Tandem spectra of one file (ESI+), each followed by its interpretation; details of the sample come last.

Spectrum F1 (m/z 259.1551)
(111.0444 100) "C6H7O2+ (loss of C7H16O3)"; (195.1016 93) "C11H15O3+ (loss of C2H8O2)"; (149.0962 91) "C10H13O+ (loss of C3H10O4)"; (193.1224 68) "C12H17O2+ (loss of CH6O3)"; (211.1329 57) "C12H19O3+ (loss of CH4O2)"; (111.1171 29) "C8H15+ (loss of C5H8O5)"; (101.0238 28) "C4H5O3+ (loss of C9H18O2)"; (165.1274 25) "C11H17O+ (loss of C2H6O4)"; (227.1278 24) "C12H19O4+ (loss of CH4O)"; (121.1014 23); (199.1119 19); (181.1223 19) "C11H17O2+ (loss of C2H6O3)"; (177.0910 18) "C11H13O2+ (loss of C2H10O3)"; (137.0961 17) "C9H13O+ (loss of C4H10O4)"; (107.0859 17) "C8H11+ (loss of C5H12O5)"; (131.0857 16) "C10H11+ (loss of C3H12O5)"; (171.1169 15); (201.0910 15); (157.1012 15) "C12H13+ (loss of CH10O5)"; (175.1118 15) "C12H15O+ (loss of CH8O4)"; (119.0857 14) "C9H11+ (loss of C4H12O5)"; (257.1535 14)
Call: Likely formula C13H22O5 ([M+H]+, ion C13H23O5+). Confidence 0.87. Retention 7.6 min.

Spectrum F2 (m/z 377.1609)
(377.1585 100) "precursor"; (375.1787 24); (299.1277 22) "C18H19O4+ (loss of C2H6O3)"; (359.1474 21); (271.1326 21) "C17H19O3+ (loss of C3H6O4)"; (315.1576 20); (361.1639 20); (359.1852 20); (257.1172 19) "C16H17O3+ (loss of C4H8O4)"; (81.0705 19) "C6H9+"; (317.1369 19); (301.1438 18) "C18H21O4+ (loss of C2H4O3)"; (239.1068 18) "C16H15O2+ (loss of C4H10O5)"; (241.1223 17) "C16H17O2+ (loss of C4H8O5)"; (227.1068 17) "C15H15O2+ (loss of C5H10O5)"; (229.1224 16) "C15H17O2+ (loss of C5H8O5)"; (345.1323 16) "C19H21O6+ (loss of CH4O)"; (255.1379 16) "C17H19O2+ (loss of C3H6O5)"; (243.1382 16) "C16H19O2+ (loss of C4H6O5)"; (199.1117 15) "C14H15O+ (loss of C6H10O6)"; (107.0859 15) "C8H11+"; (189.0907 15) "C12H13O2+ (loss of C8H12O5)"
Call: Likely formula C20H24O7 ([M+H]+, ion C20H25O7+). Confidence 0.85. Retention 7.6 min.

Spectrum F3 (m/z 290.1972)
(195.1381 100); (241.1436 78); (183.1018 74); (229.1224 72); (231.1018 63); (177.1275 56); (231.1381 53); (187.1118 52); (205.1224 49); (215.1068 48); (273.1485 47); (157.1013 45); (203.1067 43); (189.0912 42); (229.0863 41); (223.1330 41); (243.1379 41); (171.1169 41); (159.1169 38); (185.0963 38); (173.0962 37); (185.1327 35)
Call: Likely formula C14H24O5 ([M+NH4]+, ion C14H28NO5+). Retention 7.6 min.

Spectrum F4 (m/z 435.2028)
(435.1996 100) "precursor"; (433.1839 50); (195.0571 31); (81.0705 28) "C6H9+"; (417.1903 26) "C23H29O7+ (loss of H2O)"; (159.0805 25) "C11H11O+"; (357.1695 22) "C21H25O5+ (loss of C2H6O3)"; (109.0653 21) "C7H9O+"; (345.1679 20); (401.1592 17) "C22H25O7+ (loss of CH6O)"; (225.1274 17) "C16H17O+"; (227.1065 16) "C15H15O2+"; (327.1584 16) "C20H23O4+ (loss of C3H8O4)"; (269.1178 16) "C17H17O3+ (loss of C6H14O5)"; (269.1535 16) "C18H21O2+ (loss of C5H10O6)"; (173.0964 16) "C12H13O+"; (257.1171 16) "C16H17O3+ (loss of C7H14O5)"; (151.0752 16) "C9H11O2+"; (373.1630 16); (157.1008 15) "C12H13+"; (313.1429 15) "C19H21O4+ (loss of C4H10O4)"; (281.1176 15)
Call: Best ion formula, uncertain: C23H31O8+. Confidence 0.72. Retention 7.6 min.
Possible structures for C23H30O8 [M+H]+ (probability): Salvinorin B methoxymethyl ether, COCOC1CC(C(=O)OC)C2(C)CCC3C(=O)OC(c4ccoc4)CC3(C)C2C1=O (0.20); COC(=O)C1CC(OC(C)=O)C(=O)C2C1(C)CCC1C(O)OC(c3ccoc3)CC12C (0.03); other (0.77)

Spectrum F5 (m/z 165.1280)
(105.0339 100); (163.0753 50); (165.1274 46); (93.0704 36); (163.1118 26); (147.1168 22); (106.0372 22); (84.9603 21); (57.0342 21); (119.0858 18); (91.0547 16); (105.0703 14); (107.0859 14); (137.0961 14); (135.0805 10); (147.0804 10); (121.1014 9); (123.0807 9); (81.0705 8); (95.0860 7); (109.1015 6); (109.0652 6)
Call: Likely formula C11H16O ([M+H]+, ion C11H17O+). Retention 7.6 min.

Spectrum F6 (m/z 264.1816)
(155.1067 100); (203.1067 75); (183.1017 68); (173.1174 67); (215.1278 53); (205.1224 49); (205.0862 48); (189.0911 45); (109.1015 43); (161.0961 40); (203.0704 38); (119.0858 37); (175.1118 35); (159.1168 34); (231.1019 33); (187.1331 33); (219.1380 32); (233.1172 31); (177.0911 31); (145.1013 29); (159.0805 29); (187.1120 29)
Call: Likely formula C12H22O5 ([M+NH4]+, ion C12H26NO5+). Retention 7.7 min.

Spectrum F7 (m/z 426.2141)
(391.1742 100) "C21H27O7+ (loss of H2O + NH3)"; (377.1590 89) "C20H25O7+ (loss of CH7NO)"; (347.1475 72); (271.1329 68); (229.1228 68) "C15H17O2+ (loss of C6H15NO6)"; (409.1844 68) "C21H29O8+ (loss of NH3)"; (259.1333 67) "C16H19O3+ (loss of C5H13NO5)"; (213.0908 67) "C14H13O2+"; (245.1180 66) "C15H17O3+ (loss of C6H15NO5)"; (241.1214 65); (231.1015 64) "C14H15O3+ (loss of C7H17NO5)"; (257.1173 64); (173.0960 63) "C12H13O+"; (301.1432 63) "C18H21O4+ (loss of C3H11NO4)"; (393.1535 63); (287.1269 62); (215.1073 62) "C14H15O2+"; (349.1631 62); (149.0962 62) "C10H13O+"; (275.1275 61) "C16H19O4+ (loss of C5H13NO4)"; (135.0804 59) "C9H11O+"; (331.1535 58) "C19H23O5+ (loss of C2H9NO3)"
Call: Best ion formula, uncertain: C21H32NO8+. Confidence 0.58. Retention 7.7 min.

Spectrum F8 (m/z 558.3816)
(558.3794 100) "precursor"; (148.1122 37) "C10H14N+"; (96.0813 8) "C6H10N+"; (119.0857 5) "C9H11+"; (149.1155 4); (209.1204 4); (107.0859 4) "C8H11+"; (109.0652 3) "C7H9O+"; (93.0703 3) "C7H9+"; (150.1279 3) "C10H16N+"; (121.1013 3); (83.0497 3) "C5H7O+"; (133.1013 3) "C10H13+"; (137.0597 3) "C8H9O2+"; (165.0910 3) "C10H13O2+"; (105.0701 3) "C8H9+"; (145.1011 3) "C11H13+"; (146.0966 3) "C10H12N+"; (173.0964 3) "C12H13O+"; (94.0657 3) "C6H8N+"; (151.0754 3) "C9H11O2+"; (177.0908 3) "C11H13O2+"
Call: Best ion formula, uncertain: C33H52NO6+. Confidence 0.58. Retention 7.7 min.

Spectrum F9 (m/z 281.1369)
(281.1364 100) "precursor"; (149.0234 16); (247.1329 11); (221.1176 10) "C13H17O3+ (loss of H5NaO2)"; (279.1591 8); (233.1175 8); (205.1225 8) "C13H17O2+ (loss of H5NaO3)"; (203.1067 7) "C13H15O2+ (loss of H7NaO3)"; (279.1386 7); (249.1125 7); (161.0961 7) "C11H13O+ (loss of C2H9NaO4)"; (189.0912 6) "C12H13O2+ (loss of CH9NaO3)"; (205.0859 6); (191.1066 6) "C12H15O2+ (loss of CH7NaO3)"; (149.0963 6) "C10H13O+ (loss of C3H9NaO4)"; (175.1119 6) "C12H15O+ (loss of CH7NaO4)"; (133.1013 6) "C10H13+ (loss of C3H9NaO5)"; (263.1642 6); (221.1327 6); (207.1018 6) "C12H15O3+ (loss of CH7NaO2)"; (173.0962 5) "C12H13O+ (loss of CH9NaO4)"; (119.0859 5) "C9H11+ (loss of C4H11NaO5)"
Call: Best ion formula, uncertain: C13H22NaO5+. Confidence 0.61. Retention 7.7 min.

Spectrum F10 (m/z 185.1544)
(109.1016 100) "C8H13+ (loss of C3H8O2)"; (185.1536 37) "precursor"; (57.0342 32) "C3H5O+ (loss of C8H16O)"; (154.1227 24); (67.0549 23) "C5H7+ (loss of C6H14O2)"; (95.0860 22) "C7H11+ (loss of C4H10O2)"; (167.1431 20) "C11H19O+ (loss of H2O)"; (85.0654 17) "C5H9O+ (loss of C6H12O)"; (157.1012 17); (149.1325 14) "C11H17+ (loss of 2 H2O)"; (107.0859 11) "C8H11+ (loss of C3H10O2)"; (71.0498 11) "C4H7O+ (loss of C7H14O)"; (93.0704 9) "C7H9+ (loss of C4H12O2)"; (81.0705 9) "C6H9+ (loss of C5H12O2)"; (69.0706 8) "C5H9+ (loss of C6H12O2)"; (137.0962 7) "C9H13O+ (loss of C2H8O)"; (183.1171 7); (159.0804 7); (143.0858 7); (170.1092 6); (129.0700 6); (159.1169 6)
Call: Likely formula C11H20O2 ([M+H]+, ion C11H21O2+). Confidence 0.89. Retention 7.7 min.

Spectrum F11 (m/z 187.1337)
(109.1015 100) "C8H13+ (loss of C2H6O3)"; (67.0549 17) "C5H7+ (loss of C5H12O3)"; (154.1227 8); (110.1049 8); (159.0805 7); (57.0342 7) "C3H5O+ (loss of C7H14O2)"; (159.1169 7); (137.0962 7) "C9H13O+ (loss of CH6O2)"; (185.1327 7); (95.0860 7) "C7H11+ (loss of C3H8O3)"; (155.1067 6) "C9H15O2+ (loss of CH4O)"; (185.1537 6); (145.1013 6); (131.0856 5); (185.0964 5); (85.0653 4) "C5H9O+ (loss of C5H10O2)"; (167.1431 4); (143.0857 4); (161.0962 4); (71.0498 3); (127.1120 3); (81.0705 3)
Call: Likely formula C10H18O3 ([M+H]+, ion C10H19O3+). Confidence 0.86. Retention 7.7 min.

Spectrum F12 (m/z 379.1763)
(379.1743 100) "precursor"; (345.1696 37); (361.1638 36) "C20H25O6+ (loss of H2O)"; (377.1933 36); (301.1432 34) "C18H21O4+ (loss of C2H6O3)"; (377.1566 32); (347.1475 28); (319.1519 28); (229.1225 27) "C15H17O2+ (loss of C5H10O5)"; (363.1797 26); (329.1385 26) "C19H21O5+ (loss of CH6O2)"; (303.1587 26) "C18H23O4+ (loss of C2H4O3)"; (245.1174 26) "C15H17O3+ (loss of C5H10O4)"; (287.1280 25) "C17H19O4+ (loss of C3H8O3)"; (285.1485 24) "C18H21O3+ (loss of C2H6O4)"; (227.1068 24) "C15H15O2+ (loss of C5H12O5)"; (173.0962 23) "C12H13O+"; (259.1331 23) "C16H19O3+ (loss of C4H8O4)"; (241.1222 23) "C16H17O2+ (loss of C4H10O5)"; (273.1479 22) "C17H21O3+ (loss of C3H6O4)"; (215.1064 22) "C14H15O2+ (loss of C6H12O5)"; (171.1167 21) "C13H15+"
Call: Likely formula C20H26O7 ([M+H]+, ion C20H27O7+). Confidence 0.94. Retention 7.8 min.

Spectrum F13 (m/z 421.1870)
(421.1844 100) "precursor"; (419.1682 29); (419.2047 22); (389.1594 18) "C21H25O7+ (loss of CH4O)"; (343.1536 17) "C20H23O5+ (loss of C2H6O3)"; (403.1754 17) "C22H27O7+ (loss of H2O)"; (361.1629 13); (283.1331 13) "C18H19O3+ (loss of C4H10O5)"; (387.1790 13); (269.1172 12) "C17H17O3+ (loss of C5H12O5)"; (135.0805 12) "C9H11O+"; (329.1380 12) "C19H21O5+ (loss of C3H8O3)"; (109.0652 12) "C7H9O+"; (253.1217 12) "C17H17O2+ (loss of C5H12O6)"; (149.0963 12) "C10H13O+"; (123.0808 12) "C8H11O+"; (255.1017 12) "C16H15O3+ (loss of C6H14O5)"; (313.1428 12) "C19H21O4+ (loss of C3H8O4)"; (201.0913 11) "C13H13O2+"; (371.1500 11) "C21H23O6+ (loss of CH6O2)"; (119.0857 11) "C9H11+"; (227.1068 11) "C15H15O2+ (loss of C7H14O6)"
Call: Best ion formula, uncertain: C22H29O8+. Confidence 0.78. Retention 7.8 min.

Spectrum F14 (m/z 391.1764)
(391.1743 100) "precursor"; (389.1954 23); (373.1636 23) "C21H25O6+ (loss of H2O)"; (313.1438 22) "C19H21O4+ (loss of C2H6O3)"; (331.1526 22); (359.1482 21) "C20H23O6+ (loss of CH4O)"; (389.1573 19); (375.1803 18); (271.1328 17) "C17H19O3+ (loss of C4H8O4)"; (357.1698 15); (285.1487 15) "C18H21O3+ (loss of C3H6O4)"; (315.1582 14) "C19H23O4+ (loss of C2H4O3)"; (119.0859 14) "C9H11+"; (135.0806 14) "C9H11O+"; (229.1227 14) "C15H17O2+ (loss of C6H10O5)"; (215.1067 14) "C14H15O2+ (loss of C7H12O5)"; (227.1070 14) "C15H15O2+ (loss of C6H12O5)"; (253.1224 14) "C17H17O2+ (loss of C4H10O5)"; (255.1376 14) "C17H19O2+ (loss of C4H8O5)"; (299.1273 13) "C18H19O4+ (loss of C3H8O3)"; (243.1378 13) "C16H19O2+ (loss of C5H8O5)"; (173.0963 13) "C12H13O+"
Call: Likely formula C21H26O7 ([M+H]+, ion C21H27O7+). Confidence 1.00. Retention 7.8 min.
Possible structures for C21H26O7 [M+H]+ (probability): Salvinorin B, COC(=O)C1CC(O)C(=O)C2C1(C)CCC1C(=O)OC(c3ccoc3)CC12C (0.39); other (0.61)

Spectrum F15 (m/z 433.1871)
(433.1842 100) "precursor"; (401.1590 10) "C22H25O7+ (loss of CH4O)"; (431.2051 9); (181.0862 9) "C10H13O3+"; (313.1432 9) "C19H21O4+ (loss of C4H8O4)"; (155.0704 9) "C8H11O3+"; (415.1757 8) "C23H27O7+ (loss of H2O)"; (109.0653 8) "C7H9O+"; (327.1588 8) "C20H23O4+ (loss of C3H6O4)"; (355.1538 8) "C21H23O5+ (loss of C2H6O3)"; (121.1016 8); (417.1910 8); (203.1068 8) "C13H15O2+"; (161.0961 8) "C11H13O+"; (225.1275 8) "C16H17O+"; (341.1389 8) "C20H21O5+ (loss of C3H8O3)"; (245.1170 7) "C15H17O3+ (loss of C8H12O5)"; (107.0861 7) "C8H11+"; (159.0805 7) "C11H11O+"; (167.0705 7) "C9H11O3+"; (297.1490 7) "C19H21O3+ (loss of C4H8O5)"; (81.0705 7) "C6H9+"
Call: Tentatively Salvinorin A, COC(=O)C1CC(OC(C)=O)C(=O)C2C1(C)CCC1C(=O)OC(c3ccoc3)CC12C (C23H28O8, [M+H]+). Confidence 0.61. Retention 7.8 min.
Possible structures for C23H28O8 [M+H]+ (probability): Salvinorin A, COC(=O)C1CC(OC(C)=O)C(=O)C2C1(C)CCC1C(=O)OC(c3ccoc3)CC12C (0.61); COC(=O)C1=CCC23CCC(C(C)(C=CC=C(C)C(=O)O)OC2=O)C3(C(=O)OC)CC1 (0.03); C=C(C)C1CC=C2C(=O)OC(CC(C)(O)C=C3C=C(C=O)C(OC)(C1)O3)C2OC(C)=O (in silico) (0.03); other (0.33)

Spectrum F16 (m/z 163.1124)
(163.1117 100) "precursor"; (161.0961 72); (145.1012 22) "C11H13+ (loss of H2O)"; (135.1169 21) "C10H15+ (loss of CO)"; (107.0859 21) "C8H11+ (loss of C3H4O)"; (119.0858 19) "C9H11+ (loss of C2H4O)"; (105.0703 16) "C8H9+ (loss of C3H6O)"; (133.1013 12) "C10H13+ (loss of CH2O)"; (91.0547 12) "C7H7+ (loss of C4H8O)"; (121.1014 12); (135.0805 11) "C9H11O+ (loss of C2H4)"; (143.0856 11); (93.0704 11) "C7H9+ (loss of C4H6O)"; (117.0702 10) "C9H9+ (loss of C2H6O)"; (105.0339 8) "C7H5O+ (loss of C4H10)"; (161.1325 6); (121.0650 5) "C8H9O+ (loss of C3H6)"; (69.0342 5) "C4H5O+ (loss of C7H10)"; (107.0495 4) "C7H7O+ (loss of C4H8)"; (79.0548 4) "C6H7+ (loss of C5H8O)"; (144.0889 4); (120.0891 4)
Call: Composition C11H15O+; not identified further. Confidence 1.00. Retention 7.8 min.

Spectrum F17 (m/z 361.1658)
(361.1638 100) "precursor"; (301.1422 24); (283.1328 23) "C18H19O3+ (loss of C2H6O3)"; (315.1590 19) "C19H23O4+ (loss of CH2O2)"; (343.1531 19) "C20H23O5+ (loss of H2O)"; (359.1836 19); (241.1223 19) "C16H17O2+ (loss of C4H8O4)"; (255.1381 19) "C17H19O2+ (loss of C3H6O4)"; (329.1371 18); (173.0962 18) "C12H13O+ (loss of C8H12O5)"; (299.1647 16) "C19H23O3+ (loss of CH2O3)"; (301.1060 16) "C17H17O5+ (loss of C3H8O)"; (199.1117 16) "C14H15O+ (loss of C6H10O5)"; (227.1067 16) "C15H15O2+ (loss of C5H10O4)"; (345.1700 15); (243.1382 15) "C16H19O2+ (loss of C4H6O4)"; (213.1271 15) "C15H17O+ (loss of C5H8O5)"; (197.0962 15) "C14H13O+ (loss of C6H12O5)"; (257.1533 15) "C17H21O2+ (loss of C3H4O4)"; (185.0963 15) "C13H13O+ (loss of C7H12O5)"; (269.1163 15) "C17H17O3+ (loss of C3H8O3)"; (241.0860 15) "C15H13O3+ (loss of C5H12O3)"
Call: Likely formula C20H24O6 ([M+H]+, ion C20H25O6+). Confidence 1.00. Retention 7.8 min.
Possible structures for C20H24O6 [M+H]+ (probability): Triptolide, CC(C)C12OC1C1OC13C1(C)CCC4=C(COC4=O)C1CC1OC13C2O (0.29); C=C1CC23CC1(O)CCC2C12CC4OC4C(C)(C(=O)O1)C2C3C(=O)OC (0.10); COC(=O)C12C(=O)CCCC1CC(=O)C1=C2CCC2(C)C(=O)CCC12O (0.05); other (0.56)

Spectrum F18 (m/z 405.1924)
(405.1891 100) "precursor"; (403.1737 22); (403.3038 22); (327.1592 21) "C20H23O4+ (loss of C2H6O3)"; (373.1643 16) "C21H25O6+ (loss of CH4O)"; (387.1794 16) "C22H27O6+ (loss of H2O)"; (371.1851 16); (285.1485 15) "C18H21O3+ (loss of C4H8O4)"; (403.2099 15); (345.1689 15) "C20H25O5+ (loss of C2H4O2)"; (241.1221 13) "C16H17O2+ (loss of C6H12O5)"; (227.1068 13) "C15H15O2+ (loss of C7H14O5)"; (313.1429 13) "C19H21O4+ (loss of C3H8O3)"; (137.0459 13); (203.1066 12) "C13H15O2+"; (119.0858 12) "C9H11+"; (283.1325 12) "C18H19O3+ (loss of C4H10O4)"; (245.1174 12) "C15H17O3+ (loss of C7H12O4)"; (285.1124 12) "C17H17O4+ (loss of C5H12O3)"; (107.0859 12) "C8H11+"; (267.1381 12) "C18H19O2+ (loss of C4H10O5)"; (83.0499 11) "C5H7O+"
Call: Composition C22H29O7+; not identified further. Confidence 0.98. Retention 7.9 min.

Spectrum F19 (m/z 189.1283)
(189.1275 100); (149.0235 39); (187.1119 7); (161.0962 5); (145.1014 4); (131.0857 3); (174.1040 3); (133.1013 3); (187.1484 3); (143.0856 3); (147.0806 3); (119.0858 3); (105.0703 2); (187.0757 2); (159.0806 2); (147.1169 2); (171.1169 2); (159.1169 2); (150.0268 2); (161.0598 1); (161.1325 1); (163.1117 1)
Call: Composition C13H17O+; not identified further. Retention 7.9 min.

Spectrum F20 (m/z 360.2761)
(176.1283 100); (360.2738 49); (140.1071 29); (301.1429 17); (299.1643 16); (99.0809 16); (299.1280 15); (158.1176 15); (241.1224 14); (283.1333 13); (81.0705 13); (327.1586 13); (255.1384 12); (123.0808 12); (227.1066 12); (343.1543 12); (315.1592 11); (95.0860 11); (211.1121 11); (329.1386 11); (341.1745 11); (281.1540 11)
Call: Best ion formula, uncertain: C19H38NO5+. Retention 7.9 min.

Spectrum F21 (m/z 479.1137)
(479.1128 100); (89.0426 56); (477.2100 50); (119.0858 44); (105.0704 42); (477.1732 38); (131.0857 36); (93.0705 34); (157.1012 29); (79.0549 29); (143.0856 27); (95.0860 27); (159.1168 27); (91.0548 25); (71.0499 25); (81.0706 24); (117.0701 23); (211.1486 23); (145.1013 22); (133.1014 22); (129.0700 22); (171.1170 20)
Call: Low-mass fragments fit 171.1170 C13H15+, 159.1168 C12H15+, 157.1012 C12H13+, 145.1013 C11H13+, 143.0856 C11H11+, 133.1014 C10H13+, 131.0857 C10H11+, 129.0700 C10H9+, 119.0858 C9H11+, 117.0701 C9H9+, 105.0704 C8H9+, 95.0860 C7H11+, 93.0705 C7H9+, 91.0548 C7H7+, 81.0706 C6H9+, 79.0549 C6H7+, 71.0499 C4H7O+. No formula scored well. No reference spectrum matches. Retention 7.9 min.

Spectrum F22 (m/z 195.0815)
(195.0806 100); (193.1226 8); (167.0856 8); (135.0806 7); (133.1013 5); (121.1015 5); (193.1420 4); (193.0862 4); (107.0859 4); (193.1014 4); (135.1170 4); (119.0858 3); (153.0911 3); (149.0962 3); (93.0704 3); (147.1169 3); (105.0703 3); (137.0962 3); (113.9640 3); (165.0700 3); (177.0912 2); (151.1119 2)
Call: Neutral losses: CO to 167.0856, CH2O to 165.0700. Low-mass fragments fit 133.1013 C10H13+, 119.0858 C9H11+. No formula scored well. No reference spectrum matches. Retention 7.9 min.

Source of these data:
Listed for the study as a whole: Synechococcus, environmental samples
Acquired on: Q Exactive HF-X
Preparation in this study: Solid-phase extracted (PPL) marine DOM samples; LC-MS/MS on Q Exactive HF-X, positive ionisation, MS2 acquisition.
Method: positive mode, MS2, Q Exactive HF-X
Title: DOM Interlab-LCMS 2021 - lab 18
Tags: DOM, Interlab LCMS
